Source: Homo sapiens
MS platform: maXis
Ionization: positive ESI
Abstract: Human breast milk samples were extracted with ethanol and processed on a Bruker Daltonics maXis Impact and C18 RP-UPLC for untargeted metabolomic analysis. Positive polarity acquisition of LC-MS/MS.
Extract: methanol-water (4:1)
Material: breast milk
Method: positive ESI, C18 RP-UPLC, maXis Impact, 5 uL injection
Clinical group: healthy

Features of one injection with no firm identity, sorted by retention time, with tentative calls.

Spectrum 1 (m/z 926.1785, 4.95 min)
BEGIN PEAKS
226.1185[1000]
183.1496[407] [C10H19N2O+]
345.1785[373]
211.1431[309]
198.1228[252]
436.2543[209]
226.1548[185]
138.0556[158] [C7H8NO2+]
323.1709[157]
227.1180[154]
END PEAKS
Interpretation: Ion formula probably C28H47N7O20P3S+. (p = 0.54)

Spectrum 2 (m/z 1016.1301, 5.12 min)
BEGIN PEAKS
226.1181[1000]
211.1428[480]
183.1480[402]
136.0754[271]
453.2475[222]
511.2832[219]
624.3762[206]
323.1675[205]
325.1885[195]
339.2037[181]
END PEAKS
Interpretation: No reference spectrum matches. No confident formula.

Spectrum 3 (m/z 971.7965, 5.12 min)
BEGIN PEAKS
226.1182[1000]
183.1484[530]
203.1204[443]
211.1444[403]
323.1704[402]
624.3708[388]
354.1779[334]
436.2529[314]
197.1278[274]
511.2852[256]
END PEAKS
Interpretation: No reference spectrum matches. No confident formula.

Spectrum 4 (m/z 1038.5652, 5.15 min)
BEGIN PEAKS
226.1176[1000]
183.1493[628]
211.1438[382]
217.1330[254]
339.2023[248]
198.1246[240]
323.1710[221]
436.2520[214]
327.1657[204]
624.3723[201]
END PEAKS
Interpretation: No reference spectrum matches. No confident formula.

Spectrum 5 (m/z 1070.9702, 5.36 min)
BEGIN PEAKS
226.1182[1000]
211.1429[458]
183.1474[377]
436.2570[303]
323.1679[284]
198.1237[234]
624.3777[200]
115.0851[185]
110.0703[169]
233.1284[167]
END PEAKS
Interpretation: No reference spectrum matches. No confident formula.

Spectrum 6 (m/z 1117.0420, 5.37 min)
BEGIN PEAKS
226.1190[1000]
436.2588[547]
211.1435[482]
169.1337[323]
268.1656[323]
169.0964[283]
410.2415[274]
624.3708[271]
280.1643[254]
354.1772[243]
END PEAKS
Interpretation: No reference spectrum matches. No confident formula. Fragments with one fitting formula: 169.1337 C9H17N2O+.
